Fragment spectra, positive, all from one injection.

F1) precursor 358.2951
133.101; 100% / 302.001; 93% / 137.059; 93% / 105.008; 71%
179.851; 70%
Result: Ion formula C20H40NO4+; adduct and structure open. This scan alone may not settle the call. RT 235 s.

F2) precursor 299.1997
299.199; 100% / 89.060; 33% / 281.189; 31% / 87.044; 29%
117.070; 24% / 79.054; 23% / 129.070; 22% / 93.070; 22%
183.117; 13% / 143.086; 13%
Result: A weak lead: FA 20:7, C20H26O2, [M+H]+. RT 235 s.
Assigned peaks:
  79.054 = C6H7+
  87.044 = C4H7O2+
  93.070 = C7H9+
  117.070 = C9H9+ (loss of C11H18O2)
  129.070 = C10H9+ (loss of C10H18O2)
  143.086 = C11H11+ (loss of C9H16O2)
  183.117 = C14H15+ (loss of C6H12O2)
  281.189 = C20H25O+ (loss of H2O)
  299.199 = C20H27O2+ (precursor)

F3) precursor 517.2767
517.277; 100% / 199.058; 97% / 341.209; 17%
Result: Ion formula probably C27H42NaO8+. Class: Prenol lipids. RT 238 s.
Assigned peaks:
  199.058 = C7H12NaO5+
  341.209 = C20H30NaO3+ (loss of C7H12O5)
  517.277 = C27H42NaO8+ (precursor)

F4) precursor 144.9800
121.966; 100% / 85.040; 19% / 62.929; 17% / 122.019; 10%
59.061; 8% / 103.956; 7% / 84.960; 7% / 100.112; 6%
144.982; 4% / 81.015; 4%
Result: Unassigned. RT 239 s.

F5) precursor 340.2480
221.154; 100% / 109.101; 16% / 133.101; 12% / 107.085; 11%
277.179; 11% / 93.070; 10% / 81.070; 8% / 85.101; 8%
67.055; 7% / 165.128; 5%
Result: C19H34NO4+; most likely C19H30O4 as [M+NH4]+. No structure assigned. RT 239 s.
Assigned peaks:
  67.055 = C5H7+
  81.070 = C6H9+
  85.101 = C6H13+
  93.070 = C7H9+
  107.085 = C8H11+
  109.101 = C8H13+
  133.101 = C10H13+
  165.128 = C11H17O+ (loss of C8H17NO3)
  221.154 = C14H21O2+ (loss of C5H13NO2)
  277.179 = C17H25O3+ (loss of C2H9NO)

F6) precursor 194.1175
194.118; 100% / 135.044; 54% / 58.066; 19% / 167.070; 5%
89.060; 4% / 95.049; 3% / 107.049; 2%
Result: C11H16NO2+; most likely C11H16NO2 as [M]+. No structure assigned. RT 240 s.
Structure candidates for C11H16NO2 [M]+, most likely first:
  0.57 (4-carboxyphenyl)methyl-trimethylazanium, C[N+](C)(C)Cc1ccc(C(=O)O)cc1
  0.06 (3-carboxyphenyl)methyl-trimethylazanium, C[N+](C)(C)Cc1cccc(C(=O)O)c1
  0.37 other
Assigned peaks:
  58.066 = C3H8N+ (loss of C8H8O2)
  95.049 = C6H7O+ (loss of C5H9NO)
  107.049 = C7H7O+ (loss of C4H9NO)
  135.044 = C8H7O2+ (loss of C3H9N)
  194.118 = C11H16NO2+ (precursor)

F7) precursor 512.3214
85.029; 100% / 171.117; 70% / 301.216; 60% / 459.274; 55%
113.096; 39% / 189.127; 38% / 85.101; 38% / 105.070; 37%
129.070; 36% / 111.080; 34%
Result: C27H46NO8+; most likely C27H42O8 as [M+NH4]+. No structure assigned. RT 241 s.
Assigned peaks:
  85.029 = C4H5O2+
  85.101 = C6H13+
  105.070 = C8H9+
  111.080 = C7H11O+
  113.096 = C7H13O+
  129.070 = C10H9+
  171.117 = C13H15+
  189.127 = C13H17O+
  301.216 = C20H29O2+
  459.274 = C27H39O6+ (loss of 2 H2O + NH3)

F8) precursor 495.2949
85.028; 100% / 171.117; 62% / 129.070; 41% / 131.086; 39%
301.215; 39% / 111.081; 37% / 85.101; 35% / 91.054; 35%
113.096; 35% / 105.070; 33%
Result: C27H43O8+; most likely C27H42O8 as [M+H]+. No structure assigned. This ion alone may not settle the call. RT 241 s.
Assigned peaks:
  85.028 = C4H5O2+
  85.101 = C6H13+
  91.054 = C7H7+
  105.070 = C8H9+
  111.081 = C7H11O+
  113.096 = C7H13O+
  129.070 = C10H9+
  131.086 = C10H11+
  171.117 = C13H15+
  301.215 = C20H29O2+ (loss of C7H14O6)

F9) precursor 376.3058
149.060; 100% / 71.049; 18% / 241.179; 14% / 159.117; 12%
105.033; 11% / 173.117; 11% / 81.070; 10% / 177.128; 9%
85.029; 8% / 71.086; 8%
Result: C20H42NO5+; most likely C20H38O5 as [M+NH4]+. No structure assigned. This scan alone may not settle the call. RT 242 s.
Assigned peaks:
  71.049 = C4H7O+
  71.086 = C5H11+
  81.070 = C6H9+
  85.029 = C4H5O2+
  105.033 = C7H5O+
  149.060 = C9H9O2+
  159.117 = C12H15+
  173.117 = C9H17O3+
  177.128 = C12H17O+ (loss of C8H25NO4)

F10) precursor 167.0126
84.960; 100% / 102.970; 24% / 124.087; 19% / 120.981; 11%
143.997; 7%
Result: Reads as calcium adduct ion (CaC5H7N2O2+). RT 243 s.

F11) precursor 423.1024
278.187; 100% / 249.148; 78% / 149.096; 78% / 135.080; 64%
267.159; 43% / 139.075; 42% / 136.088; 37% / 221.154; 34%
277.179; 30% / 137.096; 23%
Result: By mass alone: 149.096 C10H13O+, 137.096 C9H13O+. RT 245 s.

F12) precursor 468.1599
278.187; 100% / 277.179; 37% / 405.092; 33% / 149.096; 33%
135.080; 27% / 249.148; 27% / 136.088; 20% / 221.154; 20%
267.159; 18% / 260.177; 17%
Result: Formula candidates: C20H26N3O10+, score 0.12. By mass alone: 149.096 C10H13O+. RT 245 s.

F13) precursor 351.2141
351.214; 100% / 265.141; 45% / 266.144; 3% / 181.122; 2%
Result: Ion formula probably C18H32NaO5+. RT 246 s.
Assigned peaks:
  181.122 = C11H17O2+ (loss of C7H15NaO3)
  265.141 = C13H22NaO4+ (loss of C5H10O)
  351.214 = C18H32NaO5+ (precursor)

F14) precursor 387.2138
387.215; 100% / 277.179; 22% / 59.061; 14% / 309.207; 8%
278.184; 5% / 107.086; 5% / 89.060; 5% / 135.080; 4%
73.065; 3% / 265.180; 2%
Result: Ion formula probably C21H32NaO5+. RT 246 s.
Assigned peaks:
  73.065 = C4H9O+
  107.086 = C8H11+
  135.080 = C9H11O+
  265.180 = C16H25O3+ (loss of C5H7NaO2)
  277.179 = C17H25O3+ (loss of C4H7NaO2)
  309.207 = C18H29O4+ (loss of C3H3NaO)
  387.215 = C21H32NaO5+ (precursor)

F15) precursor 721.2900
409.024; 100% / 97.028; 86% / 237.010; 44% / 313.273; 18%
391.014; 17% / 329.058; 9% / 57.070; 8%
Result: By mass alone: 97.028 C5H5O2+, 57.070 C4H9+. RT 248 s.

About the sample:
Source given for the study: environmental samples
Mass spectrometer: Q Exactive
Preparation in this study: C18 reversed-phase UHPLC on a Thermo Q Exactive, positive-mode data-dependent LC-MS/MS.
Run details: method: C18 reversed-phase UHPLC, Q Exactive, positive mode
Data set: EMP 500 Metabolomics
